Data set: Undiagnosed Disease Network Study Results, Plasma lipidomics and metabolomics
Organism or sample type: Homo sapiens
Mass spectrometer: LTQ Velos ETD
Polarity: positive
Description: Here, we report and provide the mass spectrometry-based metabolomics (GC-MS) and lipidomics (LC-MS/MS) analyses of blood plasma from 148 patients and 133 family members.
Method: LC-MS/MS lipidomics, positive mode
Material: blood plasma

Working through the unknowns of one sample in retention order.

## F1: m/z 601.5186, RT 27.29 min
91.0542 = 6% = C7H7+, 93.0699 = 20% = C7H9+, 95.0855 = 75% = C7H11+, 97.1012 = 22% = C7H13+, 105.0700 = 6% = C8H9+
107.0857 = 18% = C8H11+, 109.1014 = 49% = C8H13+, 111.1169 = 11% = C8H15+, 119.0858 = 7% = C9H11+, 121.1015 = 40% = C9H13+
123.1171 = 29% = C9H15+, 133.1015 = 12% = C10H13+, 135.1172 = 37% = C10H15+, 137.1329 = 16% = C10H17+, 147.1174 = 10% = C11H15+
149.1329 = 20% = C11H17+, 151.1485 = 9% = C11H19+, 153.1279 = 6% = C10H17O+, 161.1330 = 11% = C12H17+, 163.1487 = 13% = C12H19+
175.1486 = 9% = C13H19+, 245.2272 = 9% = C18H29+, 247.2429 = 10% = C18H31+, 263.2378 = 26% = C18H31O+, 264.2411 = 6%
265.2536 = 19% = C18H33O+, 545.4941 = 6% = C36H65O3+ (loss of C3H4O), 601.5193 = 100% = C39H69O4+ precursor
ID: Ion C39H69O4+, likely [M+H-H2O]+ of C39H70O5; structure open. Confidence 0.84.

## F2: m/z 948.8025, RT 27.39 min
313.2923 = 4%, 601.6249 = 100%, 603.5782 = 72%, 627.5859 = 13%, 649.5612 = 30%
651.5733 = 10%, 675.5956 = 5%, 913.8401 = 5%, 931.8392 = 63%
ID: Tentative composition C61H106NO6+.

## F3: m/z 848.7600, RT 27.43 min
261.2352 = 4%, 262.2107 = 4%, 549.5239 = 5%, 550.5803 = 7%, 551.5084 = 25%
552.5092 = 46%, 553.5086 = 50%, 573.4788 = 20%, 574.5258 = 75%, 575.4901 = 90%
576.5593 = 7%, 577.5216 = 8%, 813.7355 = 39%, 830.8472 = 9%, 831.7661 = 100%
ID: Ion formula C53H100NO6+; adduct and structure open. The selected precursor is its M+2 isotope peak.

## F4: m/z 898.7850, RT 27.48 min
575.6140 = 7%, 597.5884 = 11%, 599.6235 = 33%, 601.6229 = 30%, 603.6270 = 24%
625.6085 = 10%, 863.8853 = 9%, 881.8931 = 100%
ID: Tentative composition C57H104NO6+. A better scan would help confirm this.

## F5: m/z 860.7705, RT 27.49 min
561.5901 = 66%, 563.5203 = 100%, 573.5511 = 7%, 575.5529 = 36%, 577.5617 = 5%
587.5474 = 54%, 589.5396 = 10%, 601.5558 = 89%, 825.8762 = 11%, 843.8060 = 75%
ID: Tentative composition C54H102NO6+.

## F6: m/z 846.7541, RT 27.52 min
261.2246 = 6%, 313.3170 = 5%, 523.5519 = 6%, 547.5236 = 5%, 549.5555 = 10%
551.5667 = 91%, 573.5469 = 100% = C35H73O5+, 575.5756 = 11% = C39H75O2+, 577.5562 = 9% = C38H73O3+, 605.6277 = 5%
811.8029 = 23%, 829.7858 = 60%
ID: Ion formula C53H100NO6+; adduct and structure open. Class: Glycerolipids. A better scan would help confirm this. Confidence 0.98.

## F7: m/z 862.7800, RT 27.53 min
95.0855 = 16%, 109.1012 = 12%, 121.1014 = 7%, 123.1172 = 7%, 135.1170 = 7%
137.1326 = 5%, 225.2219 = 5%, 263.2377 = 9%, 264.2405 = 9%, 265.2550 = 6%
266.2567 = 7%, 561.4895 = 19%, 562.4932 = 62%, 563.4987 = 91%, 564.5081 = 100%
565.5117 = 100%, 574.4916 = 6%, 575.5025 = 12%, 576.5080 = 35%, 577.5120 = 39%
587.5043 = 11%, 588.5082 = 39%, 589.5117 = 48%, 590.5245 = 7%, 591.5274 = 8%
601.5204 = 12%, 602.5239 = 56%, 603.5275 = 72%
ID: Tentative composition C54H102NO6+. The selected precursor is its M+2 isotope peak.

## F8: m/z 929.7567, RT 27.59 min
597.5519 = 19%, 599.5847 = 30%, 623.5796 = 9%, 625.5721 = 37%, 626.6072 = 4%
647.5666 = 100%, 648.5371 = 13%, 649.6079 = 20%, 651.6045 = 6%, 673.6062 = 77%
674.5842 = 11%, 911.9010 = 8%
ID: Ion formula C59H102NaO6+; adduct and structure open. A better scan would help confirm this.

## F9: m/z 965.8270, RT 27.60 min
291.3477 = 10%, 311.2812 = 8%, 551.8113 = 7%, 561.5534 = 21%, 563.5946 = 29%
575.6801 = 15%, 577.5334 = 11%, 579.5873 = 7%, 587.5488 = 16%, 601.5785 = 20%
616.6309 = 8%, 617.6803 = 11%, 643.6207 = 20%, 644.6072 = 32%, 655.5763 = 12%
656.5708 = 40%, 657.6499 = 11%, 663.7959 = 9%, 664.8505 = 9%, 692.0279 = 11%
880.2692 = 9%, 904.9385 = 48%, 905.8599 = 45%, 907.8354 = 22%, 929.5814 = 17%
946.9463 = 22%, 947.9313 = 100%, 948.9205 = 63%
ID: Tentative composition C61H109N2O6+. Another ion of the same compound would help confirm this.

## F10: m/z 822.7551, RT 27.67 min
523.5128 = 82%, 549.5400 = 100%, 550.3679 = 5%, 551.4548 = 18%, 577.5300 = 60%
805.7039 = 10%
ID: Tentative composition C51H100NO6+. A better scan would help confirm this.

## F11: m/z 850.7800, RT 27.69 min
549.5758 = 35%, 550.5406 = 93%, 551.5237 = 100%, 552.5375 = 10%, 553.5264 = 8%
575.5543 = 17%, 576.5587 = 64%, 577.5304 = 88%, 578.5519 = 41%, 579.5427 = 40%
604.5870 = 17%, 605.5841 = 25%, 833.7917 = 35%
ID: Tentative composition C53H102NO6+. The selected precursor is its M+2 isotope peak.

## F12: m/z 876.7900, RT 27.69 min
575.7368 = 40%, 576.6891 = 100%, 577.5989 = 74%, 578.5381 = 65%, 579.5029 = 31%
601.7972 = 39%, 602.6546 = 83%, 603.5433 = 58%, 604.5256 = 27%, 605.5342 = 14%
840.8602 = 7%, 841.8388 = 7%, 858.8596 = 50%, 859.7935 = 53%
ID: Tentative composition C55H104NO6+. The selected precursor is its M+2 isotope peak.

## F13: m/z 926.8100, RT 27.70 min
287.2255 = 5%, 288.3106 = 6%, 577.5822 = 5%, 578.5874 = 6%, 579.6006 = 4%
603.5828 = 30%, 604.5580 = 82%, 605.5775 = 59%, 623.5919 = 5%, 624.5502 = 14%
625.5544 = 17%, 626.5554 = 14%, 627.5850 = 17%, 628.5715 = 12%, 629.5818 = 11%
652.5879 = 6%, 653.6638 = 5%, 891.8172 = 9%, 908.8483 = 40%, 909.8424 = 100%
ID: Tentative composition C59H106NO6+. The selected precursor is its M+2 isotope peak.

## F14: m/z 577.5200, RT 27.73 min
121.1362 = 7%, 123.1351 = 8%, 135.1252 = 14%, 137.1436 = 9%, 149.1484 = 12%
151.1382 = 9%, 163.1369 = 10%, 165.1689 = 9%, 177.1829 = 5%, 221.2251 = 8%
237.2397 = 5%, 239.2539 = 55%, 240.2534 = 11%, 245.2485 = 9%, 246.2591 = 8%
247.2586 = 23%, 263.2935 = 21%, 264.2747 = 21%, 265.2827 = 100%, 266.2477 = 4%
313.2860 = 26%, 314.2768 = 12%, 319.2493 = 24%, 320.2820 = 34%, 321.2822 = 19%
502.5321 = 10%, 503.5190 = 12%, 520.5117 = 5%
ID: Ion formula C37H69O4+; adduct and structure open. A better scan would help confirm this.

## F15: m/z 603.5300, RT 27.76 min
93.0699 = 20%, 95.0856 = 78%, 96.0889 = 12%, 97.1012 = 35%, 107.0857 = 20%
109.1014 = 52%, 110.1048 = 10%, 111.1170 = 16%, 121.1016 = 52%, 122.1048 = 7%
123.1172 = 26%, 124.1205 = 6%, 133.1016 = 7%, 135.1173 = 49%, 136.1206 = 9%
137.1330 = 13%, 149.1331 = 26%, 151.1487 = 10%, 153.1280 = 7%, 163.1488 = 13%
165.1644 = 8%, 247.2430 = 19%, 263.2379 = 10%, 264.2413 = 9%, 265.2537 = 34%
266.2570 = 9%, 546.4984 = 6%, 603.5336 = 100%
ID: Candidate ion formulas, none certain: C34H71N2O6+, score 0.52. Under C34H71N2O6+: peaks explained: 265.2537 C18H33O+, 263.2379 C18H31O+, 247.2430 C18H31+, 165.1644 C12H21+, 163.1488 C12H19+, 153.1280 C10H17O+, 151.1487 C11H19+, 149.1331 C11H17+, 137.1330 C10H17+, 135.1173 C10H15+, 133.1016 C10H13+, 123.1172 C9H15+, 121.1016 C9H13+, 111.1170 C8H15+, 109.1014 C8H13+, 107.0857 C8H11+, 97.1012 C7H13+, 95.0856 C7H11+, 93.0699 C7H9+. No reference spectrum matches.
